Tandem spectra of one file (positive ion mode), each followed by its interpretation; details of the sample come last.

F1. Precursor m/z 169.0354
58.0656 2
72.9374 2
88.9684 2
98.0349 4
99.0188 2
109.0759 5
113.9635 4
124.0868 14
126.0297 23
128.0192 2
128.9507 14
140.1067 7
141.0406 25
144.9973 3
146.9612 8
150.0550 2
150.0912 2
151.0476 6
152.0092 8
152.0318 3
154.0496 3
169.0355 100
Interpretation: Likely Uric acid, O=c1[nH]c(=O)c2[nH]c(O)nc2[nH]1 (C5H4N4O3, [M+H]+). Eluted at 22 s.

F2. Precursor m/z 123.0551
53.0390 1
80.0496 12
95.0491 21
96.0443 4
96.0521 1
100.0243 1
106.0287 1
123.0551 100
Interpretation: Ion formula C6H7N2O+; adduct and structure open. Eluted at 20 s.

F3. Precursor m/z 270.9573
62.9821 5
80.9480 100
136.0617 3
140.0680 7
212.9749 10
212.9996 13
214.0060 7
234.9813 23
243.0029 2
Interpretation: Reads as inorganic or metal-containing ion. A better scan would help confirm this. Confidence 0.78. Eluted at 19 s.

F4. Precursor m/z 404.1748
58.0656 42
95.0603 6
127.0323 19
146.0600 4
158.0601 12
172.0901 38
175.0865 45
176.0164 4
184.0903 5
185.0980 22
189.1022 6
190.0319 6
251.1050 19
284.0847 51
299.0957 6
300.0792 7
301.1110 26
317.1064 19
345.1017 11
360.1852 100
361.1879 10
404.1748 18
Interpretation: Losses from the precursor: CO2 to 360.1852, C3H9N to 345.1017. Small ions: 95.0603 C5H7N2+, 58.0656 C3H8N+. Formula candidates: C19H26N5O3S+ (score 0.33, explains 96%). Eluted at 21 s.

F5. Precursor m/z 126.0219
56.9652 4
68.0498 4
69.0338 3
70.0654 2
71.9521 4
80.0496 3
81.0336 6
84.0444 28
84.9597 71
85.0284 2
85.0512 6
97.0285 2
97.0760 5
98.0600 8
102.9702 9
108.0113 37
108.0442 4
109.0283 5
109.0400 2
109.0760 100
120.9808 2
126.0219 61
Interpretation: [M+H]+ of C2H7NO3S: Taurine, NCCS(=O)(=O)O. Eluted at 20 s.

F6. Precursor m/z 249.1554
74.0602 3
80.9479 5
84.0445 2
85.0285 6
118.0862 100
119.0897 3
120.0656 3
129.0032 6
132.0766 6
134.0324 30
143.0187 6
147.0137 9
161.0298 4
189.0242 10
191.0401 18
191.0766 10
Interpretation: Best ion formula, uncertain: C9H21N4O4+. This ion alone may not settle the call. Confidence 0.83. Eluted at 19 s.
Annotated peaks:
- 191.0766: C5H11N4O4+
- 132.0766: C4H10N3O2+
- 118.0862: C5H12NO2+
- 85.0285: C4H5O2+

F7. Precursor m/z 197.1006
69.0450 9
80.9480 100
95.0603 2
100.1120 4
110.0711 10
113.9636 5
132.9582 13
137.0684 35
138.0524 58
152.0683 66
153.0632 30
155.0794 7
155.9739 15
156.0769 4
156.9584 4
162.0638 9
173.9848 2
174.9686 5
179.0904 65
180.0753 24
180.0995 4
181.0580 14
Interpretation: Ion formula C6H14N4NaO2+; adduct and structure open. Eluted at 20 s.

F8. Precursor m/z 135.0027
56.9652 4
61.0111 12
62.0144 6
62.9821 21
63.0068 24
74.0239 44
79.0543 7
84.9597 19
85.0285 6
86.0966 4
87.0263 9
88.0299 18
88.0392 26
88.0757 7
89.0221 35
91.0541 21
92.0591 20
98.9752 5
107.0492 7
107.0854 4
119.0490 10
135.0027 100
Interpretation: No confident match or formula. Eluted at 18 s.

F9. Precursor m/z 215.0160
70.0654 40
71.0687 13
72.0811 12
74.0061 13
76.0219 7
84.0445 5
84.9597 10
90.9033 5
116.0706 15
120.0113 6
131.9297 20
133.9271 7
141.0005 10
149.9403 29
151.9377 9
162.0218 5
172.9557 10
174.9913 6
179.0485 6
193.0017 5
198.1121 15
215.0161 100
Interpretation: No annotation. Eluted at 22 s.

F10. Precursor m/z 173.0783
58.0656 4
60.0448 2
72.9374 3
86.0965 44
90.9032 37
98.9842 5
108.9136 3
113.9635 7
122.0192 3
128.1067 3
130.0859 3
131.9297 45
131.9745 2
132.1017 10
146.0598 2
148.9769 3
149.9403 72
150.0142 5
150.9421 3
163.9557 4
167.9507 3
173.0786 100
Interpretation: No annotation. Eluted at 24 s.

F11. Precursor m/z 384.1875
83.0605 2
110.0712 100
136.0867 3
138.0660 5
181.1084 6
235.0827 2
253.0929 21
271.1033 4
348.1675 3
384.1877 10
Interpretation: Ion C16H26N5O6+, likely [M+H]+ of C16H25N5O6; structure open. Likely class: Polypeptides. Confidence 1.00. Eluted at 26 s.
Annotated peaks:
- 384.1877: C16H26N5O6+ precursor
- 271.1033: C10H15N4O5+
- 253.0929: C10H13N4O4+
- 181.1084: C8H13N4O+
- 138.0660: C6H8N3O+
- 110.0712: C5H8N3+
Possible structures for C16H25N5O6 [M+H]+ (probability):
- CC(C)CC(NC(=O)C(CC(=O)O)NC(=O)C(N)Cc1cnc[nH]1)C(=O)O 7%
- CCC(C)C(NC(=O)C(CC(=O)O)NC(=O)C(N)Cc1cnc[nH]1)C(=O)O 6%
- other 87%

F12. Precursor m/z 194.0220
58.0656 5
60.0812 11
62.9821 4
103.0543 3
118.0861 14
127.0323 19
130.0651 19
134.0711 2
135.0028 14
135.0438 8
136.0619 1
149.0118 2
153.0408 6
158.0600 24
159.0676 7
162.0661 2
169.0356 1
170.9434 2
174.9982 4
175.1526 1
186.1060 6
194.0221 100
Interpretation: Small ions: 58.0656 C3H8N+. Eluted at 19 s.

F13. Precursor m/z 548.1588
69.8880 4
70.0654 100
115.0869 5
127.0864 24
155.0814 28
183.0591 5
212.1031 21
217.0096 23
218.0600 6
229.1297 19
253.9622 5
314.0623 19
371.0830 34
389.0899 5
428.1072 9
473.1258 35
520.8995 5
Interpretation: Best ion formula, uncertain: C19H30N7O8S2+. Confidence 0.62. Eluted at 24 s.
Annotated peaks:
- 473.1258: C17H25N6O6S2+
- 229.1297: C9H17N4O3+
- 212.1031: C9H14N3O3+
- 183.0591: C8H11N2OS+
- 155.0814: C7H11N2O2+
- 127.0864: C6H11N2O+
- 115.0869: C5H11N2O+
- 70.0654: C4H8N+

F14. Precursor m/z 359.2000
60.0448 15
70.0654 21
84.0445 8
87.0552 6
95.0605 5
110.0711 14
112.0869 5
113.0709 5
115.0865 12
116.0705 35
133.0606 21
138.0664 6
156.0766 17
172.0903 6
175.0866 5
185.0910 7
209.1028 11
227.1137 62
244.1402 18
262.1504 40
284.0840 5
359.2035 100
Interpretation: Small ions: 156.0766 C6H10N3O2+, 138.0664 C6H8N3O+, 116.0705 C5H10NO2+, 115.0865 C5H11N2O+, 113.0709 C5H9N2O+, 112.0869 C5H10N3+, 110.0711 C5H8N3+, 95.0605 C5H7N2+, 87.0552 C3H7N2O+, 84.0445 C4H6NO+, 70.0654 C4H8N+, 60.0448 C2H6NO+. Eluted at 22 s.

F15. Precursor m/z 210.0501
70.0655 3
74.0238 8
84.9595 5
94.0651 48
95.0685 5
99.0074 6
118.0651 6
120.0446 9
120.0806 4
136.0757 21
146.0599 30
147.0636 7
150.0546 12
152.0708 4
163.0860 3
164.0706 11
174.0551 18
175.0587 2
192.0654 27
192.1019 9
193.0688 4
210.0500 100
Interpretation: Small ions: 99.0074 C4H3O3+, 74.0238 C2H4NO2+. Eluted at 29 s.

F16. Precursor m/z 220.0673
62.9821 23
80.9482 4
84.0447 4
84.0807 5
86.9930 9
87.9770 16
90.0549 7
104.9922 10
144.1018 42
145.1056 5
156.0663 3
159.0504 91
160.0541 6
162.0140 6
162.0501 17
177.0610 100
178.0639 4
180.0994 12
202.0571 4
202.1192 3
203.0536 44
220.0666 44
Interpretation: Losses from the precursor: HNCO to 177.0610. Small ions: 90.0549 C3H8NO2+. Eluted at 18 s.

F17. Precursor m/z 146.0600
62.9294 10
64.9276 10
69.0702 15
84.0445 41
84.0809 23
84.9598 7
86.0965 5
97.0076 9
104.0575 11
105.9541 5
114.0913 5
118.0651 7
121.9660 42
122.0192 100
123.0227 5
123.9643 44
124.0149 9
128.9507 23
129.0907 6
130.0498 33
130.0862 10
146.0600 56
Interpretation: Best ion formula, uncertain: C9H8NO+. Possibly formed in the source. Some main peaks are unassigned, so the spectrum may be mixed. Eluted at 28 s.

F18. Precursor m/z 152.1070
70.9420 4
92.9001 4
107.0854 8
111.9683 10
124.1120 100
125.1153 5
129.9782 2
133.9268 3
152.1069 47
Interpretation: Ion C9H14NO+, likely [M+H]+ of C9H13NO; structure open. Confidence 0.82. Eluted at 26 s.
Annotated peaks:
- 152.1069: C9H14NO+ precursor
- 124.1120: C8H14N+
- 107.0854: C8H11+

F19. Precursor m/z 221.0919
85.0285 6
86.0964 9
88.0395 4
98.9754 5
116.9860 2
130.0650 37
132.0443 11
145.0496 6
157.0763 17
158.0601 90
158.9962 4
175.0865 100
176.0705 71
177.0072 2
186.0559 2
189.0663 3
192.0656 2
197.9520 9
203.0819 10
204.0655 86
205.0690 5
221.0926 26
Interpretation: Tentatively Oxindolylalanine, NC(CC1C(=O)Nc2ccccc21)C(=O)O (C11H12N2O3, [M+H]+). Confidence 0.58. Eluted at 23 s.
Annotated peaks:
- 221.0926: C11H13N2O3+ precursor
- 204.0655: C11H10NO3+
- 203.0819: C11H11N2O2+
- 176.0705: C10H10NO2+
- 175.0865: C10H11N2O+
- 158.0601: C10H8NO+
- 157.0763: C10H9N2+
- 132.0443: C8H6NO+
- 130.0650: C9H8N+
- 88.0395: C3H6NO2+
- 85.0285: C4H5O2+
Possible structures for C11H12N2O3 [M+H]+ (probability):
- Oxindolylalanine, NC(CC1C(=O)Nc2ccccc21)C(=O)O 58%
- 2-amino-3-(5-hydroxy-1H-indol-4-yl)propanoic acid, NC(Cc1c(O)ccc2[nH]ccc12)C(=O)O 4%
- 3-(4-oxo-2,3-dihydro-1H-quinazolin-2-yl)propanoic acid, O=C(O)CCC1NC(=O)c2ccccc2N1 3%
- other 35%

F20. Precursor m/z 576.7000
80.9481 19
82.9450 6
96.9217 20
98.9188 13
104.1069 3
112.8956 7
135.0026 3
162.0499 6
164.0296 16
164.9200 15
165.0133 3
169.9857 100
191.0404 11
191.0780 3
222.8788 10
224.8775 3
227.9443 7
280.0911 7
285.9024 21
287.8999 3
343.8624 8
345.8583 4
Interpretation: Reads as inorganic or metal-containing ion. Confidence 0.80. Eluted at 17 s.

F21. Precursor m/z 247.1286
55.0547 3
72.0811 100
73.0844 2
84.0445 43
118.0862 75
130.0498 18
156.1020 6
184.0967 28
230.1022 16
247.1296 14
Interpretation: Likely gamma-glutamylvaline, CC(C)C(NC(=O)CCC(N)C(=O)O)C(=O)O (C10H18N2O5, [M+H]+). Likely class: Carboxylic acids and derivatives. Confidence 0.71. Eluted at 28 s.
Annotated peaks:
- 247.1296: C10H19N2O5+ precursor
- 230.1022: C10H16NO5+
- 184.0967: C9H14NO3+
- 156.1020: C8H14NO2+
- 130.0498: C5H8NO3+ (piece *C(=O)CCC(N)C(=O)O)
- 118.0862: C5H12NO2+ (piece *NC(C(=O)O)C(C)C)
- 84.0445: C4H6NO+
- 72.0811: C4H10N+ valine immonium
Possible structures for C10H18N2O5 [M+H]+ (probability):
- gamma-glutamylvaline, CC(C)C(NC(=O)CCC(N)C(=O)O)C(=O)O 71%
- 2-amino-5-[[(1S)-1-carboxybutyl]amino]-5-oxopentanoic acid, CCCC(NC(=O)CCC(N)C(=O)O)C(=O)O 4%
- other 25%

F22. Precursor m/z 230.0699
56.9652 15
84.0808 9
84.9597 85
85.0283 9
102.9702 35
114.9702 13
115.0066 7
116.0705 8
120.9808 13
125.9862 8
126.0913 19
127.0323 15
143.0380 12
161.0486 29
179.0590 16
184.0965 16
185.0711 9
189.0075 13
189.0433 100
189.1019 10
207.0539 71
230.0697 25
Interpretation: Reads as calcium adduct ion (CaC8H16NO4+). Confidence 0.73. Eluted at 27 s.

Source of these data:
Organism: Mus musculus
MS platform: Q Exactive
Extract: methanol-water (4:1)
Method: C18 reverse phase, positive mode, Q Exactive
Treatment: control (no sleep deprivation)
Strain: C57BL/6N
Material: serum
Health: healthy
Title: ONR Primary - plasma
Tags: sleep, GNPS, plasma, metabolomics
